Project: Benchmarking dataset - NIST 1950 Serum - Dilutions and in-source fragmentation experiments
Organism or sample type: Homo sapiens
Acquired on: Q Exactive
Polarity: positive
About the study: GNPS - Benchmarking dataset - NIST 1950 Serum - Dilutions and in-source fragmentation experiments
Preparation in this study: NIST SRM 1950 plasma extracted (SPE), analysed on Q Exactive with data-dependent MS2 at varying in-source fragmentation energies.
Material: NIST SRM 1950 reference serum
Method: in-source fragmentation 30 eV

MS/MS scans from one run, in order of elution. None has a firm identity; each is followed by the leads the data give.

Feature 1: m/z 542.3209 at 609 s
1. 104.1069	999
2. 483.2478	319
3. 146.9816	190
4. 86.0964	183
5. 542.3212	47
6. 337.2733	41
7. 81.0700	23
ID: Likely formula C26H50NO7P ([M+Na]+, ion C26H50NNaO7P+). Class: Glycerophospholipids. (p = 0.97).
Peak formulas, by exact mass: 86.0964: C5H12N+; 104.1069: C5H14NO+; 146.9816: C2H5NaO4P+; 337.2733: C21H37O3+; 483.2478: C23H41NaO7P+ loss of C3H9N; 542.3212: C26H50NNaO7P+ precursor

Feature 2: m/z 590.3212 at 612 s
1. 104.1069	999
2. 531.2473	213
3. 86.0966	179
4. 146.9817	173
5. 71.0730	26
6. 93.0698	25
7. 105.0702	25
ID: Tentatively the lipid LPC 22:6 (C30H50NO7P, [M+Na]+). (p = 0.68).
Peak formulas, by exact mass: 86.0966: C5H12N+; 104.1069: C5H14NO+; 146.9817: C2H5NaO4P+; 531.2473: C27H41NaO7P+ loss of C3H9N

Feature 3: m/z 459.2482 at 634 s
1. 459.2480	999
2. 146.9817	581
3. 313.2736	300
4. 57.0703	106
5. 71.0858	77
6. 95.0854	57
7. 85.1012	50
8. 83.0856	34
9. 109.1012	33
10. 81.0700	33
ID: Tentative composition C21H41NaO7P+. Class: Glycerophospholipids. (p = 0.59).
Structure candidates for C21H41O7P [M+Na]+, most likely first: CCCCCCCCCCCCCCCC(=O)OCC(O)COP1(=O)OCCO1 (in silico) 12%; something else 88%
Peak formulas, by exact mass: 57.0703: C4H9+; 71.0858: C5H11+; 81.0700: C6H9+; 83.0856: C6H11+; 85.1012: C6H13+; 95.0854: C7H11+; 109.1012: C8H13+; 146.9817: C2H5NaO4P+; 313.2736: C19H37O3+ loss of C2H4NaO4P; 459.2480: C21H41NaO7P+ precursor

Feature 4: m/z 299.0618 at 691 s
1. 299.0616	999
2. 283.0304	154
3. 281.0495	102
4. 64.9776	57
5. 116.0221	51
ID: Reads as metal adduct ion. A better scan would help confirm this. (p = 0.73)

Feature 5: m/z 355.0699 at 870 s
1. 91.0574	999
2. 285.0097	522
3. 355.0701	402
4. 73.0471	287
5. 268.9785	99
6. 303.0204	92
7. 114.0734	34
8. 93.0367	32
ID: Reads as siloxane background ion. (p = 0.95)

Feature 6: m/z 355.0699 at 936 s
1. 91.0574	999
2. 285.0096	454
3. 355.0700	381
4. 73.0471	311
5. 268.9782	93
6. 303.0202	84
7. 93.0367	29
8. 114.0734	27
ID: Reads as siloxane background ion. (p = 0.95)

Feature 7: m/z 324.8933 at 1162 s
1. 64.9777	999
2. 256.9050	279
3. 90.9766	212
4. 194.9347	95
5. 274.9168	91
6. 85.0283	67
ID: Reads as inorganic or metal-containing ion. (p = 0.65)
